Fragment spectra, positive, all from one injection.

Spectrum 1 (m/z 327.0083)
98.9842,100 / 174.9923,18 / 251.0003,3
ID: Tentative composition C9H19Cl3O4P+. (p = 0.80). Retention time: 566 s.
Structure candidates for C9H18Cl3O4P [M+H]+, most likely first: 0.39 Tris(2-chloropropyl) phosphate, CC(Cl)COP(=O)(OCC(C)Cl)OCC(C)Cl | 0.17 Tris(1-chloro-2-propyl)phosphate, CC(CCl)OP(=O)(OC(C)CCl)OC(C)CCl | 0.06 bis(1-chloropropan-2-yl) 2-chloropropyl phosphate, CC(Cl)COP(=O)(OC(C)CCl)OC(C)CCl | 0.04 1-chloropropan-2-yl bis(2-chloropropyl) phosphate, CC(Cl)COP(=O)(OCC(C)Cl)OC(C)CCl | 0.04 Tris(3-chloropropyl) phosphate, O=P(OCCCCl)(OCCCCl)OCCCCl | 0.30 none of these

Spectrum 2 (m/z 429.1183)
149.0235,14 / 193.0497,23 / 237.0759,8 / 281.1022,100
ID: Tentative composition C22H21O9+. (p = 0.82). Retention time: 567 s.
Annotated peaks: 149.0235 = C8H5O3+ | 193.0497 = C10H9O4+ | 237.0759 = C12H13O5+ | 281.1022 = C14H17O6+

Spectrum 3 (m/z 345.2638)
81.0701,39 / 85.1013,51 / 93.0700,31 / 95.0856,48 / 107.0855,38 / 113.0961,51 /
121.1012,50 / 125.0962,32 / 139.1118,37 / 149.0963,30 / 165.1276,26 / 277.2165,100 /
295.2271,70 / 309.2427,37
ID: Tentatively the lipid FA 18:1;O3 methyl ester (C19H36O5, [M+H]+). (p = 0.53). Retention time: 583 s.
Annotated peaks: 81.0701 = C6H9+ | 85.1013 = C6H13+ | 93.0700 = C7H9+ | 95.0856 = C7H11+ | 107.0855 = C8H11+ | 113.0961 = C7H13O+ | 121.1012 = C9H13+ | 125.0962 = C8H13O+ | 139.1118 = C9H15O+ | 149.0963 = C10H13O+ | 165.1276 = C11H17O+ | 277.2165 = C18H29O2+ | 295.2271 = C18H31O3+ | 309.2427 = C19H33O3+

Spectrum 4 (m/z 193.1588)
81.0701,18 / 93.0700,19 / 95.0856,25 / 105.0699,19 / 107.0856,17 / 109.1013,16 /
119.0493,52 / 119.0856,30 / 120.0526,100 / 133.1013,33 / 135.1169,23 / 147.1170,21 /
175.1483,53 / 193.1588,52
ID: Composition C13H21O+; not identified further. Possibly formed in the source. (p = 1.00). Retention time: 565 s.
Annotated peaks: 81.0701 = C6H9+ | 93.0700 = C7H9+ | 95.0856 = C7H11+ | 105.0699 = C8H9+ | 107.0856 = C8H11+ | 109.1013 = C8H13+ | 119.0856 = C9H11+ | 133.1013 = C10H13+ | 135.1169 = C10H15+ | 147.1170 = C11H15+ | 175.1483 = C13H19+ | 193.1588 = C13H21O+ (precursor)

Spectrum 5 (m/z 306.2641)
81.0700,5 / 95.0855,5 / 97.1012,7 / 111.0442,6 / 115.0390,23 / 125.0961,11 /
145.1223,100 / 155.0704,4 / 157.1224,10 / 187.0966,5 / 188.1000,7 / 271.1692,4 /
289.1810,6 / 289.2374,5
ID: Tentative composition C16H36NO4+. (p = 0.76). Retention time: 569 s.
Annotated peaks: 81.0700 = C6H9+ | 95.0855 = C7H11+ | 97.1012 = C7H13+ | 111.0442 = C6H7O2+ | 115.0390 = C5H7O3+ | 125.0961 = C8H13O+ | 145.1223 = C8H17O2+ | 157.1224 = C9H17O2+ | 289.2374 = C16H33O4+

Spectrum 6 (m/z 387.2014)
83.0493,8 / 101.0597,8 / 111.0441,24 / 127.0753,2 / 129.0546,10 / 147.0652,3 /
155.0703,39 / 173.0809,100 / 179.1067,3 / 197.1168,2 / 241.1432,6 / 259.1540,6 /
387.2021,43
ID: Tentative composition C19H31O8+. Likely class: Carboxylic acids and derivatives. (p = 0.86). Retention time: 576 s.
Annotated peaks: 83.0493 = C5H7O+ | 101.0597 = C5H9O2+ | 111.0441 = C6H7O2+ | 129.0546 = C6H9O3+ | 155.0703 = C8H11O3+ | 173.0809 = C8H13O4+ | 241.1432 = C13H21O4+ | 259.1540 = C13H23O5+ | 387.2021 = C19H31O8+ (precursor)

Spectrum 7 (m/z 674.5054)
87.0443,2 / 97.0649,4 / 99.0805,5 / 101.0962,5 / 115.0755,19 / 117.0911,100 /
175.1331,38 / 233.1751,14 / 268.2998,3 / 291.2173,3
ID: Likely PPG (11), CC(O)COC(C)COC(C)COC(C)COC(C)COC(C)COC(C)COC(C)COC(C)COC(C)COC(C)CO (C33H68O12, [M+NH4]+). Likely class: Organooxygen compounds. (p = 0.71). Retention time: 581 s.
Structure candidates for C33H68O12 [M+NH4]+, most likely first: 0.71 PPG (11), CC(O)COC(C)COC(C)COC(C)COC(C)COC(C)COC(C)COC(C)COC(C)COC(C)COC(C)CO | 0.29 none of these
Annotated peaks: 99.0805 = C6H11O+ | 101.0962 = C6H13O+ | 115.0755 = C6H11O2+ | 117.0911 = C6H13O2+ | 175.1331 = C9H19O3+ | 233.1751 = C12H25O4+

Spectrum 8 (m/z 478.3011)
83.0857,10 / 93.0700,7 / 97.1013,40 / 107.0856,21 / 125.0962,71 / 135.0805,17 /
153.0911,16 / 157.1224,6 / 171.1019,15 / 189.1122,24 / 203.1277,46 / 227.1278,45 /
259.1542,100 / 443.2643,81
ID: Tentative composition C23H44NO9+. Retention time: 607 s.
Annotated peaks: 83.0857 = C6H11+ | 93.0700 = C7H9+ | 97.1013 = C7H13+ | 107.0856 = C8H11+ | 125.0962 = C8H13O+ | 135.0805 = C9H11O+ | 153.0911 = C9H13O2+ | 157.1224 = C9H17O2+ | 171.1019 = C9H15O3+ | 189.1122 = C9H17O4+ | 203.1277 = C10H19O4+ | 227.1278 = C12H19O4+ | 259.1542 = C13H23O5+ | 443.2643 = C23H39O8+

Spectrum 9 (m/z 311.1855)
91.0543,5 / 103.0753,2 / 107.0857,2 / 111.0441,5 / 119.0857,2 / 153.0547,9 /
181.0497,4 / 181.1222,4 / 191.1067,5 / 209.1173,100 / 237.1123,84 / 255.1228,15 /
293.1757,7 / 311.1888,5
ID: Ion C17H27O5+, likely [M+H]+ of C17H26O5; structure open. (p = 0.82). Retention time: 563 s.
Annotated peaks: 91.0543 = C7H7+ | 111.0441 = C6H7O2+ | 153.0547 = C8H9O3+ | 181.0497 = C9H9O4+ | 191.1067 = C12H15O2+ | 209.1173 = C12H17O3+ | 237.1123 = C13H17O4+ | 255.1228 = C13H19O5+ | 293.1757 = C17H25O4+ | 311.1888 = C17H27O5+ (precursor)

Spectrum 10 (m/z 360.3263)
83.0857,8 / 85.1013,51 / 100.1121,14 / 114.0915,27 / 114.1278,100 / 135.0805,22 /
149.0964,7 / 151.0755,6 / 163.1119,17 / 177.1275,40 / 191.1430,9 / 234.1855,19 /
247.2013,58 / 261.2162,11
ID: Ion C24H42NO+, likely [M+H]+ of C24H41NO; structure open. (p = 0.72). Retention time: 584 s.
Annotated peaks: 83.0857 = C6H11+ | 85.1013 = C6H13+ | 100.1121 = C6H14N+ | 114.0915 = C6H12NO+ | 114.1278 = C7H16N+ | 135.0805 = C9H11O+ | 149.0964 = C10H13O+ | 163.1119 = C11H15O+ | 177.1275 = C12H17O+ | 191.1430 = C13H19O+ | 234.1855 = C15H24NO+

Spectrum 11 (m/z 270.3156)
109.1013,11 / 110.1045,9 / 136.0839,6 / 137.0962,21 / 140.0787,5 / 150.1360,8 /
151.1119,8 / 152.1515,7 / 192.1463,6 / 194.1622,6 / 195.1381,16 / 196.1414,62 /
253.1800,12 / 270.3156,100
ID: Composition C18H40N+; not identified further. A better scan would help confirm this. Retention time: 593 s.

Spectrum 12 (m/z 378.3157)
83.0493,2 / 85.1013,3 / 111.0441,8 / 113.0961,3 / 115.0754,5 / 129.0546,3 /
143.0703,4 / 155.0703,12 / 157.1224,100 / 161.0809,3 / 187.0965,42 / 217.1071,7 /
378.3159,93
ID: Low-mass fragments fit 157.1224 C9H17O2+, 155.0703 C8H11O3+, 111.0441 C6H7O2+. Retention time: 614 s.

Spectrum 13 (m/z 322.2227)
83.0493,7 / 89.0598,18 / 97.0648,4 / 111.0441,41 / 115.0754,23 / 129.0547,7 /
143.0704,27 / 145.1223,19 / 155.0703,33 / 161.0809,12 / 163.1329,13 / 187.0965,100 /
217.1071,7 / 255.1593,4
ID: Composition C15H32NO6+; not identified further. (p = 1.00). Retention time: 568 s.
Annotated peaks: 83.0493 = C5H7O+ | 89.0598 = C4H9O2+ | 111.0441 = C6H7O2+ | 115.0754 = C6H11O2+ | 129.0547 = C6H9O3+ | 143.0704 = C7H11O3+ | 145.1223 = C8H17O2+ | 155.0703 = C8H11O3+ | 161.0809 = C7H13O4+ | 163.1329 = C8H19O3+

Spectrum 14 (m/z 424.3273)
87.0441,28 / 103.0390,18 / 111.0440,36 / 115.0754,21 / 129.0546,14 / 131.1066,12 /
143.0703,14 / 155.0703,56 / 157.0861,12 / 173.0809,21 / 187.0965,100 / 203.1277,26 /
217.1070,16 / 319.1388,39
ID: Tentative composition C21H46NO7+. (p = 0.53). Retention time: 564 s.
Annotated peaks: 87.0441 = C4H7O2+ | 103.0390 = C4H7O3+ | 111.0440 = C6H7O2+ | 115.0754 = C6H11O2+ | 129.0546 = C6H9O3+ | 131.1066 = C7H15O2+ | 143.0703 = C7H11O3+ | 155.0703 = C8H11O3+ | 157.0861 = C8H13O3+ | 173.0809 = C8H13O4+ | 187.0965 = C9H15O4+ | 203.1277 = C10H19O4+ | 217.1070 = C10H17O5+

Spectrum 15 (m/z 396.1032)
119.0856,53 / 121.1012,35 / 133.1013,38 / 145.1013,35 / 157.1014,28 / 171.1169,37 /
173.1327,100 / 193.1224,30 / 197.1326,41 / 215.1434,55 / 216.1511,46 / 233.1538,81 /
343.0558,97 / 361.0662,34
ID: Losses from the precursor: H2O + NH3 to 361.0662. Low-mass fragments fit 173.1327 C13H17+, 171.1169 C13H15+, 157.1014 C12H13+, 145.1013 C11H13+, 133.1013 C10H13+, 121.1012 C9H13+, 119.0856 C9H11+. Retention time: 585 s.

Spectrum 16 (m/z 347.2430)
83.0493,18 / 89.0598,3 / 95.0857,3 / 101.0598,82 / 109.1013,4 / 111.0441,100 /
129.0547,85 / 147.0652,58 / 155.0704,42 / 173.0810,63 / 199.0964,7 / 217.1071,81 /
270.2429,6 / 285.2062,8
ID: [M+H]+ of C18H34O6; a weak lead is 6-O-[2-(2-hydroxyethoxy)ethyl] 1-O-octyl hexanedioate, CCCCCCCCOC(=O)CCCCC(=O)OCCOCCO or something close to it. Likely class: Fatty Acyls. (p = 0.51). Retention time: 612 s.
Structure candidates for C18H34O6 [M+H]+, most likely first: 0.27 6-O-[2-(2-hydroxyethoxy)ethyl] 1-O-octyl hexanedioate, CCCCCCCCOC(=O)CCCCC(=O)OCCOCCO | 0.73 none of these
Annotated peaks: 83.0493 = C5H7O+ | 101.0598 = C5H9O2+ | 109.1013 = C8H13+ | 111.0441 = C6H7O2+ | 129.0547 = C6H9O3+ | 147.0652 = C6H11O4+ | 155.0704 = C8H11O3+ | 173.0810 = C8H13O4+ | 217.1071 = C10H17O5+ | 285.2062 = C16H29O4+

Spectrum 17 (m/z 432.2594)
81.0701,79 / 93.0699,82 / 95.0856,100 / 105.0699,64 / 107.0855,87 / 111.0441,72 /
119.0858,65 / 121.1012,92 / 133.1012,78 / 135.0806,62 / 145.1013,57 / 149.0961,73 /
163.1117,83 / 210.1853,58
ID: Tentative composition C21H38NO8+. (p = 0.81). Retention time: 577 s.
Annotated peaks: 81.0701 = C6H9+ | 93.0699 = C7H9+ | 95.0856 = C7H11+ | 105.0699 = C8H9+ | 107.0855 = C8H11+ | 111.0441 = C6H7O2+ | 119.0858 = C9H11+ | 121.1012 = C9H13+ | 133.1012 = C10H13+ | 135.0806 = C9H11O+ | 145.1013 = C11H13+ | 149.0961 = C10H13O+ | 163.1117 = C11H15O+ | 210.1853 = C13H24NO+

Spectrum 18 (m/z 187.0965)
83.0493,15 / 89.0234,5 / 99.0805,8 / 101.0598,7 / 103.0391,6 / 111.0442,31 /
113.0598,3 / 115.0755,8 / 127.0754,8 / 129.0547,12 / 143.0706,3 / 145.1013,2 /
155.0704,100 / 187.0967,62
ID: Ion C9H15O4+, likely [M+H]+ of C9H14O4; structure open. (p = 0.75). Retention time: 567 s.
Annotated peaks: 83.0493 = C5H7O+ | 89.0234 = C3H5O3+ | 99.0805 = C6H11O+ | 101.0598 = C5H9O2+ | 103.0391 = C4H7O3+ | 111.0442 = C6H7O2+ | 115.0755 = C6H11O2+ | 127.0754 = C7H11O2+ | 129.0547 = C6H9O3+ | 155.0704 = C8H11O3+ | 187.0967 = C9H15O4+ (precursor)

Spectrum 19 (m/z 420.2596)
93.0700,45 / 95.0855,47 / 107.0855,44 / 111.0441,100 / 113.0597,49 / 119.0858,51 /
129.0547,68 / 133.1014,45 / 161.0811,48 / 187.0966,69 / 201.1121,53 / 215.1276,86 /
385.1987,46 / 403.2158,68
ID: Ion C20H38NO8+, likely [M+NH4]+ of C20H34O8; structure open. (p = 0.89). Retention time: 572 s.
Annotated peaks: 93.0700 = C7H9+ | 95.0855 = C7H11+ | 107.0855 = C8H11+ | 111.0441 = C6H7O2+ | 113.0597 = C6H9O2+ | 119.0858 = C9H11+ | 129.0547 = C6H9O3+ | 133.1014 = C10H13+ | 161.0811 = C7H13O4+ | 187.0966 = C9H15O4+ | 201.1121 = C10H17O4+ | 215.1276 = C11H19O4+

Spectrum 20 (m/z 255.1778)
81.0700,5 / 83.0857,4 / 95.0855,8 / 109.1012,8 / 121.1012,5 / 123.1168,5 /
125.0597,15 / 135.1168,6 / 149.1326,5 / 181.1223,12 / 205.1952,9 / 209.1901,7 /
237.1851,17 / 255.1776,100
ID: Tentative composition C15H27OS+. A better scan would help confirm this. (p = 0.75). Retention time: 601 s.
Annotated peaks: 81.0700 = C6H9+ | 83.0857 = C6H11+ | 95.0855 = C7H11+ | 109.1012 = C8H13+ | 121.1012 = C9H13+ | 123.1168 = C9H15+ | 135.1168 = C10H15+ | 149.1326 = C11H17+ | 205.1952 = C15H25+ | 209.1901 = C14H25O+ | 255.1776 = C15H27OS+ (precursor)

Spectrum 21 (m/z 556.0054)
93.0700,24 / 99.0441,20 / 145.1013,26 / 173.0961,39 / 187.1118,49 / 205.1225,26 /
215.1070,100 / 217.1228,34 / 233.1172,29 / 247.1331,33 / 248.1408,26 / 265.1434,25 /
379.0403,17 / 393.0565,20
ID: Low-mass fragments fit 145.1013 C11H13+, 99.0441 C5H7O2+, 93.0700 C7H9+. Retention time: 580 s.

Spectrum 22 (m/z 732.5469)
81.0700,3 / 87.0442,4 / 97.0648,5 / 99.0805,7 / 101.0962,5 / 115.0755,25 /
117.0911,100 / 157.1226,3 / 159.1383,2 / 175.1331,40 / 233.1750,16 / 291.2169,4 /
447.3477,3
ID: [M+NH4]+ of C36H74O13; best candidate, uncertain: PPG (12), CC(O)COC(C)COC(C)COC(C)COC(C)COC(C)COC(C)COC(C)COC(C)COC(C)COC(C)COC(C)CO. (p = 0.68). Retention time: 599 s.
Structure candidates for C36H74O13 [M+NH4]+, most likely first: 0.68 PPG (12), CC(O)COC(C)COC(C)COC(C)COC(C)COC(C)COC(C)COC(C)COC(C)COC(C)COC(C)COC(C)CO | 0.05 OCCCOCCCOCCCOCCCOCCCOCCCOCCCOCCCOCCCOCCCOCCCOCCCO | 0.27 none of these
Annotated peaks: 97.0648 = C6H9O+ | 99.0805 = C6H11O+ | 101.0962 = C6H13O+ | 115.0755 = C6H11O2+ | 117.0911 = C6H13O2+ | 175.1331 = C9H19O3+ | 233.1750 = C12H25O4+

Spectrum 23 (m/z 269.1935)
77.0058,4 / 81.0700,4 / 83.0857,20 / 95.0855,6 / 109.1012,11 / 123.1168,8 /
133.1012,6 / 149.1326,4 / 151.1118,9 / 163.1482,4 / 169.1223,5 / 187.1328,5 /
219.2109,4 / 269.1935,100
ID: Low-mass fragments fit 163.1482 C12H19+, 151.1118 C10H15O+, 149.1326 C11H17+, 123.1168 C9H15+, 109.1012 C8H13+, 95.0855 C7H11+, 83.0857 C6H11+, 81.0700 C6H9+. Tentative formulas, best first: C16H29OS+, score 0.41. Retention time: 601 s.

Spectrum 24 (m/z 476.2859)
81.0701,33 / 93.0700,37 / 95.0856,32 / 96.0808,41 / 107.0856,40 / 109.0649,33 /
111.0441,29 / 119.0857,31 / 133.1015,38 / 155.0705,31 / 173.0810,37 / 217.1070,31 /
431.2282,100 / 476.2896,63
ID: Losses from the precursor: C2H7N to 431.2282. Tentative formulas, best first: C23H42NO9+, score 0.82. If C23H42NO9+: assigned ions: 431.2282 C21H35O9+, 217.1070 C10H17O5+, 173.0810 C8H13O4+, 155.0705 C8H11O3+, 133.1015 C10H13+, 119.0857 C9H11+, 111.0441 C6H7O2+, 109.0649 C7H9O+, 107.0856 C8H11+, 95.0856 C7H11+, 93.0700 C7H9+, 81.0701 C6H9+. Retention time: 571 s.

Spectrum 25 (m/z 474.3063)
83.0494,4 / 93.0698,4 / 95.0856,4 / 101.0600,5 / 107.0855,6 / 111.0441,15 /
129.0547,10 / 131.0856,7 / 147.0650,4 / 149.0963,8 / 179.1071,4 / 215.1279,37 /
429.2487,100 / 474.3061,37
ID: Tentative composition C24H44NO8+. A better scan would help confirm this. (p = 0.80). Retention time: 620 s.
Annotated peaks: 83.0494 = C5H7O+ | 95.0856 = C7H11+ | 101.0600 = C5H9O2+ | 107.0855 = C8H11+ | 111.0441 = C6H7O2+ | 129.0547 = C6H9O3+ | 131.0856 = C10H11+ | 147.0650 = C6H11O4+ | 149.0963 = C10H13O+ | 179.1071 = C11H15O2+ | 215.1279 = C11H19O4+ | 429.2487 = C22H37O8+ | 474.3061 = C24H44NO8+ (precursor)

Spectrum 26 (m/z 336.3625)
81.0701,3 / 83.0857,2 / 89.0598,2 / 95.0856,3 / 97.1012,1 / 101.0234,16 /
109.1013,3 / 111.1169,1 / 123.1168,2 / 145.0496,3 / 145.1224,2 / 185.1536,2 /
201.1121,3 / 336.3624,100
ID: Low-mass fragments fit 123.1168 C9H15+, 111.1169 C8H15+, 109.1013 C8H13+, 101.0234 C4H5O3+, 97.1012 C7H13+, 95.0856 C7H11+, 89.0598 C4H9O2+, 83.0857 C6H11+, 81.0701 C6H9+. Retention time: 610 s.

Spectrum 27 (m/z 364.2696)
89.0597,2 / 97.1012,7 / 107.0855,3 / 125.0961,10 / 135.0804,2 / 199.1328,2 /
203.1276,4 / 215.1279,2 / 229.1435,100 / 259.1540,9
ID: Ion C18H38NO6+, likely [M+NH4]+ of C18H34O6; structure open. Some main peaks are unassigned, so the spectrum may be mixed. Retention time: 622 s.

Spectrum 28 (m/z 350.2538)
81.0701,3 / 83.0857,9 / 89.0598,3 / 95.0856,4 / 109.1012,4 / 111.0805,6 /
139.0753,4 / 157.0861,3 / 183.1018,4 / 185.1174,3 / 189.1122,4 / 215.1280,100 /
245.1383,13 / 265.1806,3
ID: Tentative composition C17H36NO6+. Retention time: 608 s.

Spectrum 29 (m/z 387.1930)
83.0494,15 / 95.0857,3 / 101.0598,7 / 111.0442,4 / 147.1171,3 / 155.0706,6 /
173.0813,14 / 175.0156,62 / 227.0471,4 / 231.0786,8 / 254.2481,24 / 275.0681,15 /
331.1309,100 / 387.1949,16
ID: Ion C21H27N2O5+, likely [M+H]+ of C21H26N2O5; structure open. Retention time: 581 s.

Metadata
Source given for the study: environmental samples
Instrument: Q Exactive
Study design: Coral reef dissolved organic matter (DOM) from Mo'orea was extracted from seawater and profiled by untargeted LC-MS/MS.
Material: seawater DOM (PPL extract)
Setting: coral reef, Mo'orea
Method: Q Exactive LC-MS/MS, PPL extract
Title: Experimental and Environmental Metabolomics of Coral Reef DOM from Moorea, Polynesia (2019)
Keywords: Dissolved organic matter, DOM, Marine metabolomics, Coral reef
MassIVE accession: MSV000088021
